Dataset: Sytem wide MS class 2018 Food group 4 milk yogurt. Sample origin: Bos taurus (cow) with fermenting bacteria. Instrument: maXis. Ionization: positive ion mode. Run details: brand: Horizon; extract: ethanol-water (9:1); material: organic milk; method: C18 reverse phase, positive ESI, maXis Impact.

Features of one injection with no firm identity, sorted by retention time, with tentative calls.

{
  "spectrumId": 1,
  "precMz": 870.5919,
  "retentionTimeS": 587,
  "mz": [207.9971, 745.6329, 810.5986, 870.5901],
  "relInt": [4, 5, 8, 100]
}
Composition C45H85NNaO13+; not identified further. This ion alone may not settle the call.

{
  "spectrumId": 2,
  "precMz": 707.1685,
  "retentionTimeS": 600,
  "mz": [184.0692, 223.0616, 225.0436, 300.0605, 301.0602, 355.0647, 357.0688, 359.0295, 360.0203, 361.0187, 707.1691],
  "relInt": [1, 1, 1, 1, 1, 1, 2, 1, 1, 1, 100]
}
Likely siloxane background ion. This scan alone may not settle the call.

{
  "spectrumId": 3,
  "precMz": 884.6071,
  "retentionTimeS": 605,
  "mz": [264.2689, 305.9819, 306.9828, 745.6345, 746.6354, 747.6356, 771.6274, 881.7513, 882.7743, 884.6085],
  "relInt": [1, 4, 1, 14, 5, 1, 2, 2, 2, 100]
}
Ion formula probably C46H87NNaO13+. This scan alone may not settle the call.

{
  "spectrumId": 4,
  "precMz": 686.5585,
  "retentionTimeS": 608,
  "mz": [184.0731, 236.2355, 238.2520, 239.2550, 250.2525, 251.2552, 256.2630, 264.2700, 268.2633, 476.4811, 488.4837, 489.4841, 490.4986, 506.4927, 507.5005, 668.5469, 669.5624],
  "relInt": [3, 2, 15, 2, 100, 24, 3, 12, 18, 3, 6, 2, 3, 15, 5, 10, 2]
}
Tentatively the lipid HexCer 33:1;O2 (C39H75NO8, [M+H]+).
Peaks: 238.2520 C16H32N+ | 250.2525 C17H32N+ | 268.2633 C17H34NO+ | 488.4837 C33H62NO+ | 506.4927 C33H64NO2+ | 668.5469 C39H74NO7+ (H2O lost)

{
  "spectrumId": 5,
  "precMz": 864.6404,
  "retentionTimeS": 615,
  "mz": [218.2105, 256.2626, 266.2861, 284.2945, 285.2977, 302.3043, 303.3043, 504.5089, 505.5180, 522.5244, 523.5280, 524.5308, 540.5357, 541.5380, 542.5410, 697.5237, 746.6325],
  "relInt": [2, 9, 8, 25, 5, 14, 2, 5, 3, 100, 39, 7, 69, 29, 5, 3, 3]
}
Tentatively the lipid Hex2Cer 34:0;O2 (C46H89NO13, [M+H]+).
Peaks: 256.2626 C16H34NO+ | 284.2945 C18H38NO+ | 302.3043 C18H40NO2+ | 522.5244 C34H68NO2+ | 540.5357 C34H70NO3+

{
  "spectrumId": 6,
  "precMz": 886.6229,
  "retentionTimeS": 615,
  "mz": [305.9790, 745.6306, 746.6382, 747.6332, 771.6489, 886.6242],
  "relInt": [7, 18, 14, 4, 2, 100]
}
Tentatively the lipid Hex2Cer 34:0;O2 (C46H89NO13, [M+Na]+). This ion alone may not settle the call.
Peaks: 745.6306 C45H86NaO6+ | 886.6242 C46H89NNaO13+ (precursor)

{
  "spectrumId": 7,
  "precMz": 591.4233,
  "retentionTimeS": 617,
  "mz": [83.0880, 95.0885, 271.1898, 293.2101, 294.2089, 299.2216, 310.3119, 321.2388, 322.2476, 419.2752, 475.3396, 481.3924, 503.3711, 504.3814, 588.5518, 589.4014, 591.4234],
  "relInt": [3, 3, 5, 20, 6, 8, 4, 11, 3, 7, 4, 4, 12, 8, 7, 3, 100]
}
Ion C33H60NaO7+, likely [M+Na]+ of C33H60O7; structure open.
Peaks: 271.1898 C15H27O4+ | 293.2101 C18H29O3+ | 299.2216 C17H31O4+ | 321.2388 C18H34NaO3+ | 419.2752 C23H40NaO5+ | 475.3396 C27H48NaO5+ | 504.3814 C31H52O5+• | 591.4234 C33H60NaO7+ (precursor)

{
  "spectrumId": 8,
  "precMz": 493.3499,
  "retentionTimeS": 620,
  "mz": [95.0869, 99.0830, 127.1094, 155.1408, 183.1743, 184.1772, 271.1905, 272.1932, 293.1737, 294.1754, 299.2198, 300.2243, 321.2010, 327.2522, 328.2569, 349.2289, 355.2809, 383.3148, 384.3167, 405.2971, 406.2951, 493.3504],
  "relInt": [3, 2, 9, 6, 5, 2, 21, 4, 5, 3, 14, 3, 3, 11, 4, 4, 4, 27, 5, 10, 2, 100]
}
Ion formula probably C27H50NaO6+. This spectrum alone may not be enough to confirm it.
Peaks: 183.1743 C12H23O+ | 271.1905 C15H27O4+ | 327.2522 C19H35O4+ | 355.2809 C19H40NaO4+ | 383.3148 C23H43O4+ | 493.3504 C27H50NaO6+ (precursor)

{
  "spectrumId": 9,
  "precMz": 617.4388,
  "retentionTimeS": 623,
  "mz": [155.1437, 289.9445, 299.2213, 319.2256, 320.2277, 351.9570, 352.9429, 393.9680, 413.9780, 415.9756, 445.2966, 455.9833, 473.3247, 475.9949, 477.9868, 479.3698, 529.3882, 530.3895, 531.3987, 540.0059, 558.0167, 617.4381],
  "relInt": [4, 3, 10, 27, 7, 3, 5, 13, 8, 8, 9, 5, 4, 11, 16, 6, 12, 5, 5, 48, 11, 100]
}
Ion formula probably C35H62NaO7+.

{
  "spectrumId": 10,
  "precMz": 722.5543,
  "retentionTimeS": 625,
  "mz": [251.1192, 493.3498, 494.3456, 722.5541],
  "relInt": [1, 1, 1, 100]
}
Tentatively the lipid HexCer 34:1;O2 (C40H77NO8, [M+Na]+). This ion alone may not settle the call.
Peaks: 493.3498 C27H50NaO6+ | 494.3456 C26H49NNaO6+ | 722.5541 C40H77NNaO8+ (precursor)

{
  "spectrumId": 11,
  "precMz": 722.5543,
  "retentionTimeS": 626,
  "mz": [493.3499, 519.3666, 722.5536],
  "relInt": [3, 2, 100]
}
Tentatively the lipid HexCer 34:1;O2 (C40H77NO8, [M+Na]+). This ion alone may not settle the call.
Peaks: 493.3499 C27H50NaO6+ | 519.3666 C29H52NaO6+ | 722.5536 C40H77NNaO8+ (precursor)

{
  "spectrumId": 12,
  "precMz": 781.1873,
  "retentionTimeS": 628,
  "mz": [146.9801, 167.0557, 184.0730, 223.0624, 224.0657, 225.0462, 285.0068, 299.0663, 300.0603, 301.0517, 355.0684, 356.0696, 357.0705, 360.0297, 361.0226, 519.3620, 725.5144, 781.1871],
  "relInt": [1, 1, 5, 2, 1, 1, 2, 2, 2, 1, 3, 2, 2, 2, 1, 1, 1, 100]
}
Likely siloxane background ion. This scan alone may not settle the call.

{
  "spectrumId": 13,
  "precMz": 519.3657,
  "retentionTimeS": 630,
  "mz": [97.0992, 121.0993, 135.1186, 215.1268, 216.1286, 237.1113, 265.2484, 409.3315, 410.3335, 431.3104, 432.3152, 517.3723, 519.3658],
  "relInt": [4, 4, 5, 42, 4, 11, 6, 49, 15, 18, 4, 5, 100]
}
Ion formula probably C29H52NaO6+.
Peaks: 215.1268 C11H19O4+ | 237.1113 C13H17O4+ | 265.2484 C16H34NaO+ | 409.3315 C25H45O4+ | 431.3104 C25H44NaO4+ (C4H8O2 lost) | 519.3658 C29H52NaO6+ (precursor)

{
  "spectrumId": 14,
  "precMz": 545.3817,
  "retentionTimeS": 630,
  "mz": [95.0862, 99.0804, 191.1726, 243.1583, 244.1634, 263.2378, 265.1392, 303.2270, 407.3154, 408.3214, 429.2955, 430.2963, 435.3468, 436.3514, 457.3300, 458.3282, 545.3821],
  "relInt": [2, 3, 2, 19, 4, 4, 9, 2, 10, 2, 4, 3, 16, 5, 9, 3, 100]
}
Ion formula probably C31H54NaO6+.
Peaks: 95.0862 C7H11+ | 99.0804 C6H11O+ | 243.1583 C13H23O4+ | 265.1392 C13H22NaO4+ | 407.3154 C25H43O4+ | 429.2955 C25H42NaO4+ | 435.3468 C27H47O4+ | 545.3821 C31H54NaO6+ (precursor)

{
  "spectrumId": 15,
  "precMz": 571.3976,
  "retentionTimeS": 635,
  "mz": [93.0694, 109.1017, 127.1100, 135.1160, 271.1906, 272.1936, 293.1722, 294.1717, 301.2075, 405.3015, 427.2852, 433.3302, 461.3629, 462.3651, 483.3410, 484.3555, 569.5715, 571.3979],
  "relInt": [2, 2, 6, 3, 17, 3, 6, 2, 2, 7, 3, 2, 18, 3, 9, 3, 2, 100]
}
Ion formula probably C33H56NaO6+.
Peaks: 93.0694 C7H9+ | 109.1017 C8H13+ | 135.1160 C10H15+ | 271.1906 C15H27O4+ | 293.1722 C15H26NaO4+ | 433.3302 C27H45O4+ | 461.3629 C29H49O4+ | 483.3410 C29H48NaO4+ (C4H8O2 lost) | 484.3555 C31H48O4+• | 571.3979 C33H56NaO6+ (precursor)
